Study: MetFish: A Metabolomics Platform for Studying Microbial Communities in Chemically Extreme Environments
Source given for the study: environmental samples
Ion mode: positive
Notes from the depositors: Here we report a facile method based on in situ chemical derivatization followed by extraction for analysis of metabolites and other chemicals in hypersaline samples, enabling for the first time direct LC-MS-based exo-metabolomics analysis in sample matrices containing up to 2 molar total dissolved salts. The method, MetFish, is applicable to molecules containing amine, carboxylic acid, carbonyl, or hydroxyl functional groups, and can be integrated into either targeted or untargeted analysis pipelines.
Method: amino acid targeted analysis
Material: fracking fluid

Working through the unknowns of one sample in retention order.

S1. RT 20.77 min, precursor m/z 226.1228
91.055 100 C7H7+ loss of C8H9NO; 92.058 5; 148.076 11 C9H10NO+ loss of C6H6; 161.970 4; 181.102 13 C14H13+ loss of CH3NO;
226.123 20 C15H16NO+ (precursor)
-> C15H16NO+; most likely C15H15NO as [M+H]+. No structure assigned. Class: Benzene and substituted derivatives. Confidence 0.88.
Ranked candidates for C15H15NO [M+H]+: 23% N-Benzyl-2-phenylacetamide, O=C(Cc1ccccc1)NCc1ccccc1 | 6% N,N-dibenzylformamide, O=CN(Cc1ccccc1)Cc1ccccc1 | 71% something else

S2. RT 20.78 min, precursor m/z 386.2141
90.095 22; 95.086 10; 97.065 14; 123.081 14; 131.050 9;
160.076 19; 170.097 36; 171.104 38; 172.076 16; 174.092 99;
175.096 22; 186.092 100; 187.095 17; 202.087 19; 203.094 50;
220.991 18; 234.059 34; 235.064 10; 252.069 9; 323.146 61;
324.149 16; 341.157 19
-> Mass differences fit C2H7N to 341.157. Small ions: 123.081 C8H11O+, 97.065 C6H9O+, 95.086 C7H11+. No confident formula. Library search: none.

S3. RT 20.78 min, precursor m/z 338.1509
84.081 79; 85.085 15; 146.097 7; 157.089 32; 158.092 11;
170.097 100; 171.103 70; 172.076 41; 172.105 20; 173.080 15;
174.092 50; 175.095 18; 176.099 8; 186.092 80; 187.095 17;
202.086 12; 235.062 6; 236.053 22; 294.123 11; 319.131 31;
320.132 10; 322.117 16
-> Small ions: 146.097 C10H12N+, 84.081 C5H10N+. Formula candidates: C19H20N3O3+ (51% of fragment height). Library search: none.

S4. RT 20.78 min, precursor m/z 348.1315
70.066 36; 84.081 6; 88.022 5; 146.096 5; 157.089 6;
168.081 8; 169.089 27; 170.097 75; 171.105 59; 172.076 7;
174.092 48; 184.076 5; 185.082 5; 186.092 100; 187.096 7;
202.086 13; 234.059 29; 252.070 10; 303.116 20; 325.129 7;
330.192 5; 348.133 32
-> Small ions: 84.081 C5H10N+, 70.066 C4H8N+. No confident formula. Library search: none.

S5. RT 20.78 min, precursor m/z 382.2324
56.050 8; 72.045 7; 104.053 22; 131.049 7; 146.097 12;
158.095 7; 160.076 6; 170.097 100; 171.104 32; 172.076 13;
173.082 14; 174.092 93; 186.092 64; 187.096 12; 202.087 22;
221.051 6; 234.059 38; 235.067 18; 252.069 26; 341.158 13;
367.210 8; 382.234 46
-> Small ions: 146.097 C10H12N+, 72.045 C3H6NO+, 56.050 C3H6N+. No confident formula. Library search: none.

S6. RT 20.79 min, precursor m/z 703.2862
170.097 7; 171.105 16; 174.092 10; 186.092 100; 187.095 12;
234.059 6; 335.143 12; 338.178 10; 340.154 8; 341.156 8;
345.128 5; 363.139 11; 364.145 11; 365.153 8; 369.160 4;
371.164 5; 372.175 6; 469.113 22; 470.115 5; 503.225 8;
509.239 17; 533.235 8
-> Formula candidates: C36H42F3N2O9+ (100% of fragment height). Top candidate: [M+H]+ of C36H41F3N2O9. Under C36H42F3N2O9+: peaks explained: 369.160 C22H20F3N2+, 186.092 C12H12NO+. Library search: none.

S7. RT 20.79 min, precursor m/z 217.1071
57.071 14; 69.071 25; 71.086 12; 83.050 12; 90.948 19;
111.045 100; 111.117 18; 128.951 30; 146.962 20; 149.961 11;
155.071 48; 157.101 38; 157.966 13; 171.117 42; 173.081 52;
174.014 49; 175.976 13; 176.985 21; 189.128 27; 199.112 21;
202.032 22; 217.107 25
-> Best ion formula, uncertain: C10H17O5+.

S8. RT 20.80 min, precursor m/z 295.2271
57.071 48 C4H9+; 69.071 15 C5H9+; 83.086 15 C6H11+; 95.086 27 C7H11+; 97.065 29 C6H9O+ loss of C12H22O2;
99.045 17 C5H7O2+ loss of C13H24O; 107.086 21 C8H11+ loss of C10H20O3; 109.102 42 C8H13+ loss of C10H18O3; 121.102 22 C9H13+ loss of C9H18O3; 123.081 49 C8H11O+ loss of C10H20O2;
123.117 16 C9H15+ loss of C9H16O3; 125.096 16 C8H13O+ loss of C10H18O2; 137.096 28 C9H13O+ loss of C9H18O2; 149.133 27 C11H17+ loss of C7H14O3; 157.089 31;
159.117 15 C12H15+ loss of C6H16O3; 160.076 17; 167.994 20; 172.076 100; 173.080 22;
186.092 27; 277.217 15 C18H29O2+ loss of H2O
-> The ion is C18H31O3+. Confidence 0.99.

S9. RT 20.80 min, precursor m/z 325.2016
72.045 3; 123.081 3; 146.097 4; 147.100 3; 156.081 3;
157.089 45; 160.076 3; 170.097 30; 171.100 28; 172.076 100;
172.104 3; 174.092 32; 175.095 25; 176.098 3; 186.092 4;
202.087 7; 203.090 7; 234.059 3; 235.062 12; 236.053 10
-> Best ion formula, uncertain: C18H29O5+. The call may need more than this one scan. Some main peaks are unassigned, so the spectrum may be mixed.

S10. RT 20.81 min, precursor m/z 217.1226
57.071 11 C4H9+ loss of C10H8O2; 69.071 22 C5H9+ loss of C9H8O2; 71.086 11 C5H11+ loss of C9H6O2; 90.948 14; 111.045 100 C6H7O2+ loss of C8H10;
111.117 21; 128.951 25; 129.055 11; 146.962 16; 155.071 45;
157.101 38 C12H13+ loss of C2H4O2; 157.966 15; 171.117 42 C13H15+ loss of CH2O2; 173.081 59; 174.014 40;
175.112 11 C12H15O+ loss of C2H2O; 175.977 14; 176.985 29; 189.128 34 C13H17O+ loss of CO; 199.112 24 C14H15O+ loss of H2O;
202.033 12; 217.123 40 C14H17O2+ (precursor)
-> Best ion formula, uncertain: C14H17O2+. The call may need more than this one scan. Confidence 0.81.

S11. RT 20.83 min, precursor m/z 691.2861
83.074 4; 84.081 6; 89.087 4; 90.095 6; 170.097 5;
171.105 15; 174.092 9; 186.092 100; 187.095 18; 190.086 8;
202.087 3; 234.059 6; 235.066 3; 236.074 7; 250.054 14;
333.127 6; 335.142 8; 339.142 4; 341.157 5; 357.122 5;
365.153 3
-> Small ions: 84.081 C5H10N+. No confident formula. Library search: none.

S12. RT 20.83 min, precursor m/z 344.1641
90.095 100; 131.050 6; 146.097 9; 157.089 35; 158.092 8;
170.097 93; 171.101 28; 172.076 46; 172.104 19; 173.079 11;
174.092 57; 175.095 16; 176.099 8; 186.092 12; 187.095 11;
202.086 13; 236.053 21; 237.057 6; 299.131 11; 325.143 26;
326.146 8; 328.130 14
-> Small ions: 146.097 C10H12N+. No confident formula. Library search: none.

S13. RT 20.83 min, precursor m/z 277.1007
57.071 3 C4H9+; 83.086 2 C6H11+ loss of C8H6N2O2S; 88.022 8 C3H6NS+ loss of C11H11NO2; 109.102 2 C8H13+ loss of C6H4N2O2S; 123.081 3 C8H11O+ loss of C6H6N2OS;
156.081 2 C11H10N+ loss of C3H7NO2S; 157.050 9; 160.076 5 C10H10NO+ loss of C4H7NOS; 167.994 3; 170.097 2;
171.104 2; 174.092 6; 186.092 6 C12H12NO+ loss of C2H5NOS; 197.108 11 C13H13N2+ loss of CH4O2S; 198.116 8 C13H14N2+•;
213.103 2 C13H13N2O+ loss of CH4OS; 234.058 2; 253.881 2; 262.042 4; 262.077 28 C13H14N2O2S+•;
263.081 3; 277.101 100 C14H17N2O2S+ (precursor)
-> Best ion formula, uncertain: C14H17N2O2S+. Confidence 0.53.
Ranked candidates for C14H16N2O2S [M+H]+: 10% 5-(aziridin-1-ylsulfonyl)-N,N-dimethylnaphthalen-1-amine, CN(C)c1cccc2c(S(=O)(=O)N3CC3)cccc12 | 7% N,4-dimethyl-3-methylsulfonyl-6-phenylpyridin-2-amine, CNc1nc(-c2ccccc2)cc(C)c1S(C)(=O)=O | 83% something else

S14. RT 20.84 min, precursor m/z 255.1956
57.071 19 C4H9+ loss of C11H18O3; 69.071 18 C5H9+ loss of C10H18O3; 83.086 14 C6H11+ loss of C9H16O3; 88.022 19; 95.086 28 C7H11+ loss of C8H16O3;
97.065 18 C6H9O+ loss of C9H18O2; 99.081 52 C6H11O+ loss of C9H16O2; 101.060 17 C5H9O2+ loss of C10H18O; 107.086 13 C8H11+ loss of C7H16O3; 109.102 26 C8H13+ loss of C7H14O3;
121.102 100 C9H13+ loss of C6H14O3; 123.081 88 C8H11O+ loss of C7H16O2; 137.096 28 C9H13O+ loss of C6H14O2; 139.112 40 C9H15O+ loss of C6H12O2; 141.091 13 C8H13O2+ loss of C7H14O;
159.117 18 C12H15+ loss of C3H12O3; 161.133 13 C12H17+ loss of C3H10O3; 167.994 14; 169.973 26; 195.138 32 C12H19O2+ loss of C3H8O;
215.979 60; 255.192 13
-> C15H27O3+; most likely C15H26O3 as [M+H]+. No structure assigned. Confidence 0.89.

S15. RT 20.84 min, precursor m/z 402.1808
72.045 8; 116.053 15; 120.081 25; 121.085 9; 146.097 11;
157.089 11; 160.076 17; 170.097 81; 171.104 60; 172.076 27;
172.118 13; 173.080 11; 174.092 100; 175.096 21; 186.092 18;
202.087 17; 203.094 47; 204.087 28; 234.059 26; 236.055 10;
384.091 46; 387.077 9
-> Small ions: 146.097 C10H12N+, 120.081 C8H10N+, 72.045 C3H6NO+. No confident formula. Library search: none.

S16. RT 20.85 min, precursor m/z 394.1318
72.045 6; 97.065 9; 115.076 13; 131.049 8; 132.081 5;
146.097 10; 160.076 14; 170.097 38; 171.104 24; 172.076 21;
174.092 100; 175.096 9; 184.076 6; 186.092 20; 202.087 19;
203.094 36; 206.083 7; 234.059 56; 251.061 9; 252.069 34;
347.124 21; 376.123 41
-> Mass differences fit H2O to 376.123. Small ions: 146.097 C10H12N+, 132.081 C9H10N+, 115.076 C6H11O2+, 97.065 C6H9O+, 72.045 C3H6NO+. No confident formula. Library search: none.

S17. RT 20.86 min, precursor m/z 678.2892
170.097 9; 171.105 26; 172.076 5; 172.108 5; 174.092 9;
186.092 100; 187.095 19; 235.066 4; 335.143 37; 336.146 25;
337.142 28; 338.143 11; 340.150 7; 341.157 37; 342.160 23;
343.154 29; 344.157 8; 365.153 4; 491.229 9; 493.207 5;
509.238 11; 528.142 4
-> Formula candidates: C35H45NNaO11+ (97% of fragment height). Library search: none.

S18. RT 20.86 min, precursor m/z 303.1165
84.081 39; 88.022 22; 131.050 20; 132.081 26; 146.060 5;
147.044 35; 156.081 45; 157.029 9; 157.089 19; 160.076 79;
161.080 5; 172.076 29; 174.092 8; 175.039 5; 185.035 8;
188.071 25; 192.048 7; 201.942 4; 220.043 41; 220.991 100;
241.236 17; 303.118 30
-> Small ions: 156.081 C11H10N+, 132.081 C9H10N+, 84.081 C5H10N+. No confident formula. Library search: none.

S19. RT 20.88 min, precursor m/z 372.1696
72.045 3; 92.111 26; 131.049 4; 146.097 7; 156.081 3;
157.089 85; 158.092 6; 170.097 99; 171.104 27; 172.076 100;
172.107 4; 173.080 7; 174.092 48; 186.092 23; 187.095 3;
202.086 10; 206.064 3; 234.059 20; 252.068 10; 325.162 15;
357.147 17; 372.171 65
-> Probably not a sample metabolite as such: calcium adduct ion, CaC13H33N2O5Cl+. Confidence 0.51.

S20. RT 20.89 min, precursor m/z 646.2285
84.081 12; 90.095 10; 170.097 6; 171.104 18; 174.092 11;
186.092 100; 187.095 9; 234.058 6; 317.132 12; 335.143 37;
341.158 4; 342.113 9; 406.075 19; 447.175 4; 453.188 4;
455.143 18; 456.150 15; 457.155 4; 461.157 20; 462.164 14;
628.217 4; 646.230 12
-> Small ions: 84.081 C5H10N+. No confident formula. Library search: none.

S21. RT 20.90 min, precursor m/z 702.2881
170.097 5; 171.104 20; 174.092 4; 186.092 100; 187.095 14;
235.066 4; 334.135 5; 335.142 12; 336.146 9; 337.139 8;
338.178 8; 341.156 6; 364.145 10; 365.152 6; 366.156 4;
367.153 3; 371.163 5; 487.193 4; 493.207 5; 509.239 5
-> No confident formula. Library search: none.

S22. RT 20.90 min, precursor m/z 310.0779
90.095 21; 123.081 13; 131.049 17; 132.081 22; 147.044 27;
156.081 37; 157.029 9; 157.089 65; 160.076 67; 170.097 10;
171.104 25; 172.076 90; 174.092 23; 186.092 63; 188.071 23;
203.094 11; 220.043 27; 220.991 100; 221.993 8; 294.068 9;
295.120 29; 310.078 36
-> No confident formula. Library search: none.
